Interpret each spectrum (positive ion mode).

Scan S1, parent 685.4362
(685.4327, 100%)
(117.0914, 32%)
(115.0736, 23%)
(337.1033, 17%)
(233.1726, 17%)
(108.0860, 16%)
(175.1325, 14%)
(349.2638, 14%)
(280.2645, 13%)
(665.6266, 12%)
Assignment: Ion formula probably C42H63NaO4P+. This ion alone may not settle the call. Eluted at 9.1 min.

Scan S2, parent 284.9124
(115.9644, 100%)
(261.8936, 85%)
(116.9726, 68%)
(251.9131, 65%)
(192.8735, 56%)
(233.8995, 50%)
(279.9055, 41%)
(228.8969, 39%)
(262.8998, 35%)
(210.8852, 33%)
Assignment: Reads as inorganic or metal-containing ion. Eluted at 9.2 min.

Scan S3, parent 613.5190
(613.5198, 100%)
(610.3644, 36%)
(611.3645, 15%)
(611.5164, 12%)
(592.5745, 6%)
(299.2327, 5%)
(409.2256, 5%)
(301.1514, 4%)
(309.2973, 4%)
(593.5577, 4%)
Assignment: Ion formula probably C38H70NaO4+. This ion alone may not settle the call. Eluted at 9.2 min.

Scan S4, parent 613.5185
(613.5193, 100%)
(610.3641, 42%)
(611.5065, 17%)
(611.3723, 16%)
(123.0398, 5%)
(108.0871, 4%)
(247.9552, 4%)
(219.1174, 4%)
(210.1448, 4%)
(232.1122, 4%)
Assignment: Ion formula probably C38H70NaO4+. This ion alone may not settle the call. Eluted at 9.2 min.

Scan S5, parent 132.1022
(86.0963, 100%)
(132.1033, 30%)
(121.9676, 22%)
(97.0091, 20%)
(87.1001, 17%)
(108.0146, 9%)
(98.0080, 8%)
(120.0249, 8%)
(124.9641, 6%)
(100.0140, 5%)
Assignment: [M+H]+ of C6H13NO2; a weak lead is Leucine, CC(C)CC(N)C(=O)O or something close to it. Likely class: Carboxylic acids and derivatives. Eluted at 9.2 min.
Ranked candidates for C6H13NO2 [M+H]+: Leucine, CC(C)CC(N)C(=O)O: 0.65; Isoleucine, CCC(C)C(N)C(=O)O: 0.06; none of these: 0.29
Peaks: 132.1033 C6H14NO2+ (precursor); 86.0963 C5H12N+ loss of CH2O2

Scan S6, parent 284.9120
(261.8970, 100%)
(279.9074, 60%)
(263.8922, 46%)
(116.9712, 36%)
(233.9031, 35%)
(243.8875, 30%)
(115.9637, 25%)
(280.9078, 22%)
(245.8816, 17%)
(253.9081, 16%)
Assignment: Reads as inorganic or metal-containing ion. Eluted at 9.2 min.

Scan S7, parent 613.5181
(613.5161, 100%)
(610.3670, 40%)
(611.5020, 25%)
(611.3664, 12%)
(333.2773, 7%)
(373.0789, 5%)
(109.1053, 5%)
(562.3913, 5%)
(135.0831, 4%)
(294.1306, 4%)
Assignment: Unknown. Eluted at 9.2 min.

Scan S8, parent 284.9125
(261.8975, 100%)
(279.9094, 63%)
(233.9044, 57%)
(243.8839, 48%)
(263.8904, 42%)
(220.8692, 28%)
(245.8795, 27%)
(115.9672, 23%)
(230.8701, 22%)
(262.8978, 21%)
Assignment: Reads as inorganic or metal-containing ion. Eluted at 9.2 min.

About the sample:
Organism or sample type: Homo sapiens
Instrument: maXis
Treatment: antibiotic use: <1 week
Extract: 90% ethanol
Clinical group: rotavirus vaccine non-responder
Material: stool
Cesarean delivery: No
Study: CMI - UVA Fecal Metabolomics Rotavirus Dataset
